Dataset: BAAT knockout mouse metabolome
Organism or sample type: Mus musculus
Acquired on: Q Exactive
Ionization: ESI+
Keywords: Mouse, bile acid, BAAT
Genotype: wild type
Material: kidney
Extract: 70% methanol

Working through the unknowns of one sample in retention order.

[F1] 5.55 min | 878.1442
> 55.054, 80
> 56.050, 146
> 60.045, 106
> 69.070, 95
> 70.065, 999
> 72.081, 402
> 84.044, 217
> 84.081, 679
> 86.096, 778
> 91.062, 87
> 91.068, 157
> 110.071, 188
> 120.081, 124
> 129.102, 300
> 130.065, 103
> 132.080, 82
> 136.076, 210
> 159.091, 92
Small ions: 86.096 C5H12N+, 84.081 C5H10N+, 70.065 C4H8N+. Possible markers: 86.096 (leucine or isoleucine immonium), 84.081 (lysine or pipecolate immonium), 70.065 (proline immonium). Formula: undetermined. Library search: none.

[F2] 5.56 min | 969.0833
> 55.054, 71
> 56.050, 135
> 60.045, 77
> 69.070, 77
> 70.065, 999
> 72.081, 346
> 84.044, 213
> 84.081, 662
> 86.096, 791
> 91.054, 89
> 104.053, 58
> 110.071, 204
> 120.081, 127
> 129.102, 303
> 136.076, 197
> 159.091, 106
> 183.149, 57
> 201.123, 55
Small ions: 86.096 C5H12N+, 84.081 C5H10N+, 70.065 C4H8N+. Possible markers: 86.096 (leucine or isoleucine immonium), 84.081 (lysine or pipecolate immonium), 70.065 (proline immonium). Formula: undetermined. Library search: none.

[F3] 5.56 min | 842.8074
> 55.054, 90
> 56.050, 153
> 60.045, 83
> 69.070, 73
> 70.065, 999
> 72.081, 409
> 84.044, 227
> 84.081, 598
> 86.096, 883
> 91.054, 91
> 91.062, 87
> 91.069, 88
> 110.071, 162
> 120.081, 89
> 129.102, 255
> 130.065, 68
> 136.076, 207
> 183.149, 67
Small ions: 86.096 C5H12N+, 84.081 C5H10N+, 70.065 C4H8N+. Possible markers: 86.096 (leucine or isoleucine immonium), 84.081 (lysine or pipecolate immonium), 70.065 (proline immonium). Formula: undetermined. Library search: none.
